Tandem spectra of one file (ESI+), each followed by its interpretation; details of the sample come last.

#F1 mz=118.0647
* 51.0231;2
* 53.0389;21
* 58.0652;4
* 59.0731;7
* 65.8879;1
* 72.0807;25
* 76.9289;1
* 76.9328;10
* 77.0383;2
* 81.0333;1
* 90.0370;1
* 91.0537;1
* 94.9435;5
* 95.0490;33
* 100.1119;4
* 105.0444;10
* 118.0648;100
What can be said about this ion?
The ion is C8H8N+. It comes off at 12.8 min.

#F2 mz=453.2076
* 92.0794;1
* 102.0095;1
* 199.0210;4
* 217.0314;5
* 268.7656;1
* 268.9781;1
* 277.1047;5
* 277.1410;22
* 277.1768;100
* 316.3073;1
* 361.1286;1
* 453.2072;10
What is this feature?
Likely formula C21H34O9 ([M+Na]+, ion C21H34NaO9+). It comes off at 12.8 min.
Assigned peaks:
- 453.2072 = C21H34NaO9+ precursor
- 277.1768 = C15H26NaO3+
- 277.1410 = C14H22NaO4+
- 277.1047 = C13H18NaO5+
- 217.0314 = C6H10NaO7+
- 199.0210 = C6H8NaO6+

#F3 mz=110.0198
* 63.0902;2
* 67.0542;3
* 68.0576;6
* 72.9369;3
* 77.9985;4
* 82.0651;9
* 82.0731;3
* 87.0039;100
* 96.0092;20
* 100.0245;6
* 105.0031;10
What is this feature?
Reads as magnesium adduct ion (MgC2H4N3O+). It comes off at 12.8 min.

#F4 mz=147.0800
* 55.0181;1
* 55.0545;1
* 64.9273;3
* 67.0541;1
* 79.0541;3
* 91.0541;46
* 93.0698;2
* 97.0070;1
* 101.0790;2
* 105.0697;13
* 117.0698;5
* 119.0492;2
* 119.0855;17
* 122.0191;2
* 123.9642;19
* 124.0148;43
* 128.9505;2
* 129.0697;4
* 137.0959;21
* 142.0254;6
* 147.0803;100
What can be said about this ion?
The ion is C10H11O+. It comes off at 12.8 min.

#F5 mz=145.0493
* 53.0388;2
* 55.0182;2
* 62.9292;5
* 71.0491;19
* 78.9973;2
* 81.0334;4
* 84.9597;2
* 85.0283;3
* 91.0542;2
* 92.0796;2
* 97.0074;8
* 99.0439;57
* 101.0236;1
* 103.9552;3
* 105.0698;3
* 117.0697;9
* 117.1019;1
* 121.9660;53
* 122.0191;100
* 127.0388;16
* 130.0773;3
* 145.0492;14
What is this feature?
The ion is C6H9O4+. Some main peaks are unassigned, so the spectrum may be mixed. It comes off at 12.8 min.

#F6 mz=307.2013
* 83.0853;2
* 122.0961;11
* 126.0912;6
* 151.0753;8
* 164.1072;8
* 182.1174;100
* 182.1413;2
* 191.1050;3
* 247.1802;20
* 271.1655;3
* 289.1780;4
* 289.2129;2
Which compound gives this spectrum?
Tentative composition C17H27N2O3+. This scan alone may not settle the call. It comes off at 12.8 min.
Assigned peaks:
- 247.1802 = C15H23N2O+ loss of C2H4O2
- 182.1174 = C10H16NO2+
- 164.1072 = C10H14NO+
- 151.0753 = C9H11O2+
- 126.0912 = C7H12NO+
- 122.0961 = C8H12N+

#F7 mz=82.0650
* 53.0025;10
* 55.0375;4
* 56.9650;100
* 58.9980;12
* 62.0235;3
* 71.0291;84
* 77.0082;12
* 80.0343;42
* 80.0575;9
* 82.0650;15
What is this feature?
The ion is C5H8N+. Another ion of the same compound would help confirm this. Some main peaks are unassigned, so the spectrum may be mixed. It comes off at 12.8 min.

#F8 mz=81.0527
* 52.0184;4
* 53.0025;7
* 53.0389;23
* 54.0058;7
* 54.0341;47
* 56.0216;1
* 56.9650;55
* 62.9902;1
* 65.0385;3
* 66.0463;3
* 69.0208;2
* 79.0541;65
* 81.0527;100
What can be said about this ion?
Not annotated. It comes off at 12.8 min.

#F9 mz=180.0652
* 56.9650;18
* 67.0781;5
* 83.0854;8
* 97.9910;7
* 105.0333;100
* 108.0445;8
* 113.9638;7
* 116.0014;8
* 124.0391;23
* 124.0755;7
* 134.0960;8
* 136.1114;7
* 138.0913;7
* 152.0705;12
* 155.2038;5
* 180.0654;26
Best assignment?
Tentative composition C9H10NO3+. This scan alone may not settle the call. It comes off at 12.8 min.
Assigned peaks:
- 180.0654 = C9H10NO3+ precursor
- 152.0705 = C8H10NO2+ loss of CO
- 124.0755 = C7H10NO+ loss of C2O2
- 124.0391 = C6H6NO2+ loss of C3H4O
- 108.0445 = C6H6NO+ loss of C3H4O2
- 105.0333 = C7H5O+ loss of C2H5NO2
Structure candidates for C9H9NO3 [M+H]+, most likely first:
- Hippuric acid, O=C(O)CNC(=O)c1ccccc1: 0.23
- none of these: 0.77

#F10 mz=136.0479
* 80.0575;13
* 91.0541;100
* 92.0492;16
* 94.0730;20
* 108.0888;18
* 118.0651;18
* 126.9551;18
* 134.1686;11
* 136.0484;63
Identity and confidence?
Unassigned. It comes off at 12.8 min.

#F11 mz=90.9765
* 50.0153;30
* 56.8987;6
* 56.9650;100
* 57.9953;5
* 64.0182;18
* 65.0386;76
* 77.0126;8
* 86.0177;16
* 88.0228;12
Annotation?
No annotation. It comes off at 12.9 min.

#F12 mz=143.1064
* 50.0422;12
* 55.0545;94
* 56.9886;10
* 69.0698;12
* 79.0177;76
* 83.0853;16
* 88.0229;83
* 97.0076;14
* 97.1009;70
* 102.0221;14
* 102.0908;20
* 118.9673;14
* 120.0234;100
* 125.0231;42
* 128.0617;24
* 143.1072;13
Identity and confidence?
Likely formula C8H14O2 ([M+H]+, ion C8H15O2+). It comes off at 12.9 min.

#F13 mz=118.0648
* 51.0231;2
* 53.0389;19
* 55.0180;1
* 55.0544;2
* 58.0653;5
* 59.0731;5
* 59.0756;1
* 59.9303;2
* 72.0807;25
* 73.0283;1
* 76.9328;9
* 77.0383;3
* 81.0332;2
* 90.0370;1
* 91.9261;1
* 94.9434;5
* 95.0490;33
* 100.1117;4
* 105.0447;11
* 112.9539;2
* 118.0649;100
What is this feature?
The ion is C8H8N+. It comes off at 12.9 min.

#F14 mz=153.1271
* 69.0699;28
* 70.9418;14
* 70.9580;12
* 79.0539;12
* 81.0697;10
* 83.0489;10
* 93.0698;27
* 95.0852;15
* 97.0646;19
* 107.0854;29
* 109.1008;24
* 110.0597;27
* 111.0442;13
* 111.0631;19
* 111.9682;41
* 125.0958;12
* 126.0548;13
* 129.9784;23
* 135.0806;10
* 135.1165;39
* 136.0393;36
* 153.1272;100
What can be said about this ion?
The ion is C10H17O+. It comes off at 12.9 min.
Assigned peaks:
- 153.1272 = C10H17O+ precursor
- 135.1165 = C10H15+ loss of H2O
- 125.0958 = C8H13O+ loss of C2H4
- 109.1008 = C8H13+ loss of C2H4O
- 107.0854 = C8H11+ loss of C2H6O
- 97.0646 = C6H9O+ loss of C4H8
- 95.0852 = C7H11+ loss of C3H6O
- 93.0698 = C7H9+ loss of C3H8O
- 83.0489 = C5H7O+ loss of C5H10
- 81.0697 = C6H9+ loss of C4H8O
- 79.0539 = C6H7+ loss of C4H10O
- 69.0699 = C5H9+ loss of C5H8O
Structure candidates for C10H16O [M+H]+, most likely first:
- Pulegone, CC(C)=C1CCC(C)CC1=O: 0.12
- Isopulegone, C=C(C)C1CCC(C)CC1=O: 0.11
- Carveol, C=C(C)C1CC=C(C)C(O)C1: 0.11
- dihydrocarvone, C=C(C)C1CCC(C)C(=O)C1: 0.10
- none of these: 0.56

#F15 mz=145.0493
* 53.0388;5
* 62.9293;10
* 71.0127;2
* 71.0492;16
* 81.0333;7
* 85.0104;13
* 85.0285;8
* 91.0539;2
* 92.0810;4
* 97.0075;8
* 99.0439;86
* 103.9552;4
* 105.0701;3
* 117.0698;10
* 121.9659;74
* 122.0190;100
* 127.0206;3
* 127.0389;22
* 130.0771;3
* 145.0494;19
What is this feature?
The ion is C6H9O4+. Some main peaks are unassigned, so the spectrum may be mixed. It comes off at 12.9 min.

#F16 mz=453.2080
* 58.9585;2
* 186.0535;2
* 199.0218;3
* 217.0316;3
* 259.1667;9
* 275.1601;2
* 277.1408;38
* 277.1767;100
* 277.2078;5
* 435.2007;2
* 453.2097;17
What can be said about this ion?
Likely formula C21H34O9 ([M+Na]+, ion C21H34NaO9+). It comes off at 12.9 min.
Assigned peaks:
- 453.2097 = C21H34NaO9+ precursor
- 277.1767 = C15H26NaO3+
- 277.1408 = C14H22NaO4+
- 259.1667 = C15H24NaO2+

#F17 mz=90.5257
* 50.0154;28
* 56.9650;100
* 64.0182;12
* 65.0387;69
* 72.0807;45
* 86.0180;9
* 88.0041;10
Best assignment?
Unassigned. It comes off at 12.9 min.

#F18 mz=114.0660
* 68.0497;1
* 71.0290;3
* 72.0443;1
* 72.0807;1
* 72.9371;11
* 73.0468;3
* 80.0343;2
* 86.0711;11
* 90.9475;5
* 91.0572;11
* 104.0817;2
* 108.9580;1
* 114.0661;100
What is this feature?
Tentative composition C4H8N3O+. This spectrum alone may not be enough to confirm it. It comes off at 12.9 min.

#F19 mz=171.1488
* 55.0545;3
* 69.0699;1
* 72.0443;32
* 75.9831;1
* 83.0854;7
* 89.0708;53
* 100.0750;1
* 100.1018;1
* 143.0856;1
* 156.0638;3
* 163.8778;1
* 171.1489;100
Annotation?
Likely formula C9H18N2O ([M+H]+, ion C9H19N2O+). It comes off at 12.9 min.
Assigned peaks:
- 171.1489 = C9H19N2O+ precursor
- 89.0708 = C3H9N2O+ loss of C6H10
- 83.0854 = C6H11+ loss of C3H8N2O
- 72.0443 = C3H6NO+ loss of C6H13N
- 55.0545 = C4H7+
Structure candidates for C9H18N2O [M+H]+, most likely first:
- 3-Cyclohexyl-1,1-dimethylurea, CN(C)C(=O)NC1CCCCC1: 0.28
- none of these: 0.72

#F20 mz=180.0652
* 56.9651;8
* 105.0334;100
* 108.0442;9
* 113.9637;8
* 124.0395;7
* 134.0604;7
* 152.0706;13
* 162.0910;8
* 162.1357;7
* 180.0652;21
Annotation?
[M+H]+ of C9H9NO3; probably Hippuric acid, O=C(O)CNC(=O)c1ccccc1 or a near isomer. Class: Benzene and substituted derivatives. It comes off at 13.0 min.
Assigned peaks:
- 180.0652 = C9H10NO3+ precursor
- 152.0706 = C8H10NO2+ loss of CO
- 134.0604 = C8H8NO+ loss of CH2O2
- 124.0395 = C6H6NO2+ loss of C3H4O
- 108.0442 = C6H6NO+ loss of C3H4O2
- 105.0334 = C7H5O+ loss of C2H5NO2
Structure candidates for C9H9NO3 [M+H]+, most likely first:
- Hippuric acid, O=C(O)CNC(=O)c1ccccc1: 0.43
- none of these: 0.57

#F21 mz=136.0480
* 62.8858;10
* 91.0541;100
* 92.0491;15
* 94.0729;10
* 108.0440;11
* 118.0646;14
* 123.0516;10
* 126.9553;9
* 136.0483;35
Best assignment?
No confident match or formula. It comes off at 13.0 min.

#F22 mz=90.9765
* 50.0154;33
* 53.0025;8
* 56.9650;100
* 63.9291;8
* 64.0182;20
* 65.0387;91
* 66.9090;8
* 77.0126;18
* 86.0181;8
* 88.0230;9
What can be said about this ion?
No confident match or formula. It comes off at 13.0 min.

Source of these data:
Species: Homo sapiens
This injection: material: urine; method: LC-MS/MS positive, data-dependent MS2 setting IE2; treatment: nonsmokers
Study: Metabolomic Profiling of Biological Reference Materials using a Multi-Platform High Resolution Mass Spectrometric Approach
